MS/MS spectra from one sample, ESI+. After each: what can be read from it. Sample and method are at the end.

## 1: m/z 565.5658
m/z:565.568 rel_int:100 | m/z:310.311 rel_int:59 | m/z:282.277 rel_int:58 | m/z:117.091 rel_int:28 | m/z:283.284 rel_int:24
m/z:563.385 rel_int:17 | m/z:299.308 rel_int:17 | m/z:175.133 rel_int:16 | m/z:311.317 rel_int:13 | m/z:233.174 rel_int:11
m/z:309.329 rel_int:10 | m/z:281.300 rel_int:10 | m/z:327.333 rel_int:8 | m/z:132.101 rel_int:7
Best ion formula, uncertain: C36H73N2O2+. This scan alone may not settle the call. Observed at 9.0 min.

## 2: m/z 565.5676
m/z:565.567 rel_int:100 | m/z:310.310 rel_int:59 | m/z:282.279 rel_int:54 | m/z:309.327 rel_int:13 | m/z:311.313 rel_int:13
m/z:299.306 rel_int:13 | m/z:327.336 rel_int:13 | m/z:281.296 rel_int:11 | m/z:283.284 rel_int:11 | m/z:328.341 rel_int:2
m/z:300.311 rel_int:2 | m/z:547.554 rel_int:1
Likely N-[2-(hexadecanoylamino)ethyl]octadecanamide, CCCCCCCCCCCCCCCCCC(=O)NCCNC(=O)CCCCCCCCCCCCCCC or a close isomer (C36H72N2O2, [M+H]+). Class: Fatty Acyls. Estimated probability 0.73. Observed at 9.2 min.
Fragment ions: 281.296 = C18H37N2+; 282.279 = C18H36NO+; 299.306 = C18H39N2O+; 309.327 = C20H41N2+; 310.310 = C20H40NO+; 327.336 = C20H43N2O+; 565.567 = C36H73N2O2+ precursor
Chance of each structure for C36H72N2O2 [M+H]+: N-[2-(hexadecanoylamino)ethyl]octadecanamide, CCCCCCCCCCCCCCCCCC(=O)NCCNC(=O)CCCCCCCCCCCCCCC, p=0.73; other, p=0.27

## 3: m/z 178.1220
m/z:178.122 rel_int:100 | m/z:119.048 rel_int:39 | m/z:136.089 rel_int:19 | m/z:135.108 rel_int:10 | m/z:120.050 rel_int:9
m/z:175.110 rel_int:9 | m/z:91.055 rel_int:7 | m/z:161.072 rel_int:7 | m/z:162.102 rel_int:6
Composition C11H16NO+; not identified further. This scan alone may not settle the call. Observed at 9.6 min.

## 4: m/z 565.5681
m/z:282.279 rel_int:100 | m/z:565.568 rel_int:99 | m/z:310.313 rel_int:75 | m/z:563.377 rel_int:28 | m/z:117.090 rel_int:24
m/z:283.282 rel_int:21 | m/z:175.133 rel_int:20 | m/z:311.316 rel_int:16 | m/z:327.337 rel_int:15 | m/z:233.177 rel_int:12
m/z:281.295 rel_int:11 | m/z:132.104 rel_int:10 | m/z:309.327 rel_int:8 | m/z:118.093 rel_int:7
Best ion formula, uncertain: C36H73N2O2+. This scan alone may not settle the call. Observed at 9.0 min.

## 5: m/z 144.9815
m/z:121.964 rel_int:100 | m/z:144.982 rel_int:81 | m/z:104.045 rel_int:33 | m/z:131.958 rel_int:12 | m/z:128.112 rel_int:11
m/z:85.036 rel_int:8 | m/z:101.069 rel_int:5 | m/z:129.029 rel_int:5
Reads as inorganic or metal-containing ion. Estimated probability 0.80. Observed at 9.6 min.

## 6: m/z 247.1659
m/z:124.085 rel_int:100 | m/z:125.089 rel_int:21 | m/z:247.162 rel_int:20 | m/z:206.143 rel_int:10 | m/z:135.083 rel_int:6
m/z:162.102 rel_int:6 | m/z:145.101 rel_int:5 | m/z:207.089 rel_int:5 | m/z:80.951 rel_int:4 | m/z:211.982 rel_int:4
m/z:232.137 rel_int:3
Composition C12H19N6+; not identified further. This scan alone may not settle the call. Some main peaks are unassigned, so the spectrum may be mixed. Observed at 9.6 min.

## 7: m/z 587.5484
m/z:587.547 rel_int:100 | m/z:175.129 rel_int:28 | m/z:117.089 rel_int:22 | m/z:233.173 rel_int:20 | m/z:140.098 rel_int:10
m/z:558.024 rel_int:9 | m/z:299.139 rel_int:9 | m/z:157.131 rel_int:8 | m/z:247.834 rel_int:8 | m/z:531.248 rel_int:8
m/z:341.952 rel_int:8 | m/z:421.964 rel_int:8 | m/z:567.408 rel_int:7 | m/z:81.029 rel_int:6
Best ion formula, uncertain: C36H72N2NaO2+. This ion alone may not settle the call. Observed at 9.1 min.

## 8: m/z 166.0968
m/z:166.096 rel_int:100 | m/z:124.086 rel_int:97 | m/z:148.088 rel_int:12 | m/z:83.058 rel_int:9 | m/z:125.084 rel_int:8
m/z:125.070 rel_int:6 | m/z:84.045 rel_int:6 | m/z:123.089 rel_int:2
Precursor loses C2H2O to 124.086. Candidate ion formulas, none certain: C8H12N3O+ (58% of fragment height). Top candidate: [M+H]+ of C8H11N3O. If C8H12N3O+: main product ions: 148.088 C8H10N3+, 125.070 C6H9N2O+, 124.086 C6H10N3+, 84.045 C4H6NO+. Observed at 9.2 min.

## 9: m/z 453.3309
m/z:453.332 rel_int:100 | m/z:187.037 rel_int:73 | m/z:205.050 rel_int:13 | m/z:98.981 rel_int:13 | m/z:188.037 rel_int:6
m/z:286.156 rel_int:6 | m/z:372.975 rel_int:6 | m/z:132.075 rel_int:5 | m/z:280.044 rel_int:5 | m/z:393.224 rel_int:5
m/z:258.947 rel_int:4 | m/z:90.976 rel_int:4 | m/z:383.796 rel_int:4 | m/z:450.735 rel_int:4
Best ion formula, uncertain: C23H50O6P+. This scan alone may not settle the call. Estimated probability 0.73. Observed at 9.2 min.
Fragment ions: 187.037 = C4H12O6P+; 453.332 = C23H50O6P+ precursor

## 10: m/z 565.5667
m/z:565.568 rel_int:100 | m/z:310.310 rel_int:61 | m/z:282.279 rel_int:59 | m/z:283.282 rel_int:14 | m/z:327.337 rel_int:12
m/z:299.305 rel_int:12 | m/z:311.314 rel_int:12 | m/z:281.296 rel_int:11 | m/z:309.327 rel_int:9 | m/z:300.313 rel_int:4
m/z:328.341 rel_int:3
Likely N-[2-(hexadecanoylamino)ethyl]octadecanamide, CCCCCCCCCCCCCCCCCC(=O)NCCNC(=O)CCCCCCCCCCCCCCC or a close isomer (C36H72N2O2, [M+H]+). Class: Fatty Acyls. Estimated probability 0.73. Observed at 9.2 min.
Fragment ions: 281.296 = C18H37N2+; 282.279 = C18H36NO+; 299.305 = C18H39N2O+; 309.327 = C20H41N2+; 310.310 = C20H40NO+; 327.337 = C20H43N2O+; 565.568 = C36H73N2O2+ precursor
Chance of each structure for C36H72N2O2 [M+H]+: N-[2-(hexadecanoylamino)ethyl]octadecanamide, CCCCCCCCCCCCCCCCCC(=O)NCCNC(=O)CCCCCCCCCCCCCCC, p=0.73; other, p=0.27

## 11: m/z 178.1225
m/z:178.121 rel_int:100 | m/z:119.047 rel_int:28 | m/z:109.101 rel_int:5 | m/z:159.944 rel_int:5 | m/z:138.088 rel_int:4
Best ion formula, uncertain: C11H16NO+. Observed at 9.4 min.

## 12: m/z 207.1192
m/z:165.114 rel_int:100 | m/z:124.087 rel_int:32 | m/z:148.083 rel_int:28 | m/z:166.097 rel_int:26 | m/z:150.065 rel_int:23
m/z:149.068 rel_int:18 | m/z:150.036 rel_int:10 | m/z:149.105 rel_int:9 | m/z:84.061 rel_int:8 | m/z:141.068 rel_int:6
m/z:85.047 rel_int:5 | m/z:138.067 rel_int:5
Not annotated. Observed at 9.4 min.

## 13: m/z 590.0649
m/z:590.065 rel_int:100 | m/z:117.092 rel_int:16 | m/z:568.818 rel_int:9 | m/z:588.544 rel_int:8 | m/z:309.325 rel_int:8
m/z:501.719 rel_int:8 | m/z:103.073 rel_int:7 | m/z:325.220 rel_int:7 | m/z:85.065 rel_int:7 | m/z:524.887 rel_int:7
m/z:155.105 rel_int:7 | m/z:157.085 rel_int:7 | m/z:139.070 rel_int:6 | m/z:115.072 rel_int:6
Reads as inorganic or metal-containing ion. This scan alone may not settle the call. Estimated probability 0.67. Observed at 8.9 min.

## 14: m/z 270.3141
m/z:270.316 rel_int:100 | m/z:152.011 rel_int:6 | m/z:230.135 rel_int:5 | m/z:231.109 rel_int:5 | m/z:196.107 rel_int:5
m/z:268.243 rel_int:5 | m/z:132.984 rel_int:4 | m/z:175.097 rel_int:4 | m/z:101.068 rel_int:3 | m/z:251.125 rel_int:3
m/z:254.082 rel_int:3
Composition C18H40N+; not identified further. This scan alone may not settle the call. Observed at 9.4 min.

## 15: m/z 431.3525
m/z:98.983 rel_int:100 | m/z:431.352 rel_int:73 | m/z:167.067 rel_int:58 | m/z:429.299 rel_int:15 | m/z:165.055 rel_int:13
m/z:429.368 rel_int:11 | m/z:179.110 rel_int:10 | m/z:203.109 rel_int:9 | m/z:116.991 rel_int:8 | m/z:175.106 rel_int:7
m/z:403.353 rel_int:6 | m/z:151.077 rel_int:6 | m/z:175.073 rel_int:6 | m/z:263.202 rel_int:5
Best ion formula, uncertain: C28H47O3+. This scan alone may not settle the call. Some main peaks are unassigned, so the spectrum may be mixed. Observed at 9.2 min.

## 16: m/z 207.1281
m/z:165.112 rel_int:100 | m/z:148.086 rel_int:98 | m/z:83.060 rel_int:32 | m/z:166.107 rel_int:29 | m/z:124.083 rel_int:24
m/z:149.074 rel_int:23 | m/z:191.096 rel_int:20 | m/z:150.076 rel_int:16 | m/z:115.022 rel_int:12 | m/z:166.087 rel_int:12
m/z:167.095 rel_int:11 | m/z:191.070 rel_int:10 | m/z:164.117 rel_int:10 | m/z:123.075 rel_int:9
Unassigned. Observed at 9.3 min.

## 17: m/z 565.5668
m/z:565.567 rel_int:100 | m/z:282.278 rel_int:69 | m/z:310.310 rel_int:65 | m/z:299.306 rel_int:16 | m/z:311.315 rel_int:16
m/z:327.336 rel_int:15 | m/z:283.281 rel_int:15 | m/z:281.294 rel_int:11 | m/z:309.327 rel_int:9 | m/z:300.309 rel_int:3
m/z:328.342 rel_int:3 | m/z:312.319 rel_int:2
Likely N-[2-(hexadecanoylamino)ethyl]octadecanamide, CCCCCCCCCCCCCCCCCC(=O)NCCNC(=O)CCCCCCCCCCCCCCC or a close isomer (C36H72N2O2, [M+H]+). Class: Fatty Acyls. Estimated probability 0.73. Observed at 9.2 min.
Fragment ions: 281.294 = C18H37N2+; 282.278 = C18H36NO+; 299.306 = C18H39N2O+; 309.327 = C20H41N2+; 310.310 = C20H40NO+; 327.336 = C20H43N2O+; 565.567 = C36H73N2O2+ precursor
Chance of each structure for C36H72N2O2 [M+H]+: N-[2-(hexadecanoylamino)ethyl]octadecanamide, CCCCCCCCCCCCCCCCCC(=O)NCCNC(=O)CCCCCCCCCCCCCCC, p=0.73; other, p=0.27

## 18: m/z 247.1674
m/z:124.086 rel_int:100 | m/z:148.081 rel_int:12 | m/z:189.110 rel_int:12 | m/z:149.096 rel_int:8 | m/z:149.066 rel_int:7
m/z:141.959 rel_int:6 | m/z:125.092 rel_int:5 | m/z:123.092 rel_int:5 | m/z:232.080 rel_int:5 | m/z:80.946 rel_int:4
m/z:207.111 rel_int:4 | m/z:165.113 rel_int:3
Composition C12H19N6+; not identified further. This scan alone may not settle the call. Estimated probability 0.93. Observed at 9.3 min.
Fragment ions: 123.092 = C7H11N2+ loss of C5H8N4; 124.086 = C6H10N3+ loss of C6H9N3

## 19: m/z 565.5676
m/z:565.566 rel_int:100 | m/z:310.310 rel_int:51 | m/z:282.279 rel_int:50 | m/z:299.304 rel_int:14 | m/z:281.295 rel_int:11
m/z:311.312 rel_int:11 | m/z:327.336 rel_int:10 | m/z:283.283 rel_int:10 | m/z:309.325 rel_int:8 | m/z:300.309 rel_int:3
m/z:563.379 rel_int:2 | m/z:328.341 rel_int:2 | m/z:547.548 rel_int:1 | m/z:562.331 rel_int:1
Likely N-[2-(hexadecanoylamino)ethyl]octadecanamide, CCCCCCCCCCCCCCCCCC(=O)NCCNC(=O)CCCCCCCCCCCCCCC or a close isomer (C36H72N2O2, [M+H]+). Class: Fatty Acyls. Estimated probability 0.73. Observed at 9.1 min.
Fragment ions: 281.295 = C18H37N2+; 282.279 = C18H36NO+; 299.304 = C18H39N2O+; 309.325 = C20H41N2+; 310.310 = C20H40NO+; 327.336 = C20H43N2O+; 565.566 = C36H73N2O2+ precursor
Chance of each structure for C36H72N2O2 [M+H]+: N-[2-(hexadecanoylamino)ethyl]octadecanamide, CCCCCCCCCCCCCCCCCC(=O)NCCNC(=O)CCCCCCCCCCCCCCC, p=0.73; other, p=0.27

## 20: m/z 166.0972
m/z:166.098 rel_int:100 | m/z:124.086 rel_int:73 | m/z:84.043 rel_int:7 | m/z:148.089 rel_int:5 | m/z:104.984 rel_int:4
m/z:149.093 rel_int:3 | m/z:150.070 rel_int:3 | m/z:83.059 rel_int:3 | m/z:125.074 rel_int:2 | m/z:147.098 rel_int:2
Likely formula C8H11N3O ([M+H]+, ion C8H12N3O+). This scan alone may not settle the call. Estimated probability 0.93. Observed at 9.1 min.
Fragment ions: 124.086 = C6H10N3+ loss of C2H2O; 166.098 = C8H12N3O+ precursor
Chance of each structure for C8H11N3O [M+H]+: CC(=O)Nc1cnc(C)nc1C (in silico), p=0.07; N-(2,5-dimethylpyrimidin-4-yl)acetamide, CC(=O)Nc1nc(C)ncc1C (in silico), p=0.06; N-(4,6-dimethylpyrimidin-2-yl)acetamide, CC(=O)Nc1nc(C)cc(C)n1, p=0.05; 1-(4,6-dimethyl-1,3,5-triazin-2-yl)propan-2-one, CC(=O)Cc1nc(C)nc(C)n1, p=0.05; other, p=0.77

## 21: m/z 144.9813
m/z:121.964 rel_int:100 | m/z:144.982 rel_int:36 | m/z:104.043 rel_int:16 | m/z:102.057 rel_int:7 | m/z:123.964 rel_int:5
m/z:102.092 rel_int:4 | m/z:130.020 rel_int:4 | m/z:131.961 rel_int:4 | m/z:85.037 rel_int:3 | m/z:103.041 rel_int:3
Best ion formula, uncertain: C2H7ClO3P+. This scan alone may not settle the call. Some main peaks are unassigned, so the spectrum may be mixed. Observed at 9.5 min.

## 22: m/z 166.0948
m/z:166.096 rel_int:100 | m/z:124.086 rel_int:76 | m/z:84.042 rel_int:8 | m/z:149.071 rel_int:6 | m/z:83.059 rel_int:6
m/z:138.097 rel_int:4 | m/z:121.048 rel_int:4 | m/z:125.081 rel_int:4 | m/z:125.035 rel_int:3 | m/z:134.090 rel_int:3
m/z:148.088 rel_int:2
Candidate ion formulas, none certain: C6H13N3NaO+ (49% of fragment height). Observed at 8.9 min.

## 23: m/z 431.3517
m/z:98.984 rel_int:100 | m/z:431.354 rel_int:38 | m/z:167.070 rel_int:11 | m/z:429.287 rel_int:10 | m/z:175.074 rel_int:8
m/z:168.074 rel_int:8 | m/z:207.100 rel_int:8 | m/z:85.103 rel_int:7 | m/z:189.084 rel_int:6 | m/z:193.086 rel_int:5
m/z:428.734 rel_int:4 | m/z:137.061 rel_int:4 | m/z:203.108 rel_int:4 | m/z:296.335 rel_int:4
Best ion formula, uncertain: C28H47O3+. This scan alone may not settle the call. Some main peaks are unassigned, so the spectrum may be mixed. Observed at 9.2 min.

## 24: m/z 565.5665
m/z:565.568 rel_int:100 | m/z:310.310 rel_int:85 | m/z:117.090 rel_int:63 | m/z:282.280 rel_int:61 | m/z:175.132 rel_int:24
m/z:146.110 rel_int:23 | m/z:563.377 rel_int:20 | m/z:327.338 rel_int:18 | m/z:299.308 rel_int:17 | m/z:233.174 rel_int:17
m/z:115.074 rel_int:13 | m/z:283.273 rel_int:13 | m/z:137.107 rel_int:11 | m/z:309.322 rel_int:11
Likely N-[2-(hexadecanoylamino)ethyl]octadecanamide, CCCCCCCCCCCCCCCCCC(=O)NCCNC(=O)CCCCCCCCCCCCCCC or a close isomer (C36H72N2O2, [M+H]+). Class: Fatty Acyls. Estimated probability 0.73. Observed at 9.0 min.
Fragment ions: 115.074 = C6H11O2+; 117.090 = C6H13O2+; 137.107 = C8H13N2+; 146.110 = C11H14+•; 283.273 = C17H35N2O+; 310.310 = C20H40NO+; 565.568 = C36H73N2O2+ precursor
Chance of each structure for C36H72N2O2 [M+H]+: N-[2-(hexadecanoylamino)ethyl]octadecanamide, CCCCCCCCCCCCCCCCCC(=O)NCCNC(=O)CCCCCCCCCCCCCCC, p=0.73; other, p=0.27

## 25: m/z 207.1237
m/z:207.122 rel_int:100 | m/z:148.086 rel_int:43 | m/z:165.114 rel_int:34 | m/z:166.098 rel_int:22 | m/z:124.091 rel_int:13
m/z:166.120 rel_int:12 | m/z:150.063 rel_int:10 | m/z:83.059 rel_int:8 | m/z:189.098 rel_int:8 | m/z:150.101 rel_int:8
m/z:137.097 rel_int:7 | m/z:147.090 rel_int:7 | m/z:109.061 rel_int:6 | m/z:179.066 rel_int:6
Precursor loses C2H2O to 165.114. Fragments with one fitting formula: 148.086 C8H10N3+. Observed at 9.1 min.

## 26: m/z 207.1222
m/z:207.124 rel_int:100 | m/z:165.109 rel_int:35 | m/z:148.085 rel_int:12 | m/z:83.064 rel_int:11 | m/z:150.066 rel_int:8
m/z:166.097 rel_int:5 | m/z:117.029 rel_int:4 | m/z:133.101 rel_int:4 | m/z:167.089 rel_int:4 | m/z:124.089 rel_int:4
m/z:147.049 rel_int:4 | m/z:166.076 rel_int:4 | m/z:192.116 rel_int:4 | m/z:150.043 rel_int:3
Fragments with one fitting formula: 166.097 C8H12N3O+, 133.101 C10H13+. Observed at 9.3 min.

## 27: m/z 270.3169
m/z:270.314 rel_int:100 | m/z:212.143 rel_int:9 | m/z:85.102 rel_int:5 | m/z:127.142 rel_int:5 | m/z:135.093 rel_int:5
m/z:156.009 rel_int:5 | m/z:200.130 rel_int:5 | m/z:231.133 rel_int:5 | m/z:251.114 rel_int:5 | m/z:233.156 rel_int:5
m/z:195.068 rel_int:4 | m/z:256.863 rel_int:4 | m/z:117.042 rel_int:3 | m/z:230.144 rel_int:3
Composition C18H40N+; not identified further. This scan alone may not settle the call. Observed at 9.3 min.

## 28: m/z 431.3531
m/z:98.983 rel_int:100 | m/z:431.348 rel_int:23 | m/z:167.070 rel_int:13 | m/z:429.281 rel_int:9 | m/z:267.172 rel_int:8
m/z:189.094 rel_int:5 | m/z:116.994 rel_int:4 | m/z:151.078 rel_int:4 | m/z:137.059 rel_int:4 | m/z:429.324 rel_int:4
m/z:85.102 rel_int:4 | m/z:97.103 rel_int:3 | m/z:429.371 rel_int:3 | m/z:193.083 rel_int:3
Best ion formula, uncertain: C28H47O3+. This scan alone may not settle the call. Some main peaks are unassigned, so the spectrum may be mixed. Observed at 9.2 min.

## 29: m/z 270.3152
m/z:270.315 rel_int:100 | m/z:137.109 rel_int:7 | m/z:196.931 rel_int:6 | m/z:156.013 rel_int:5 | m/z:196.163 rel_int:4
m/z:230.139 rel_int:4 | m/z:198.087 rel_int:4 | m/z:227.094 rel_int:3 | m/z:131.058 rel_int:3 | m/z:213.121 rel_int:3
Best ion formula, uncertain: C18H40N+. Observed at 9.5 min.

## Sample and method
Source: Homo sapiens
Mass spectrometer: maXis impact HD
Material: stool (fecal swab)
Method: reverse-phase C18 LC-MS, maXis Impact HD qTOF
Extract: 90% ethanol-water
Project: American Gut Phase 1 - Metabolomics
Tags: human, stool, fecal, metabolome
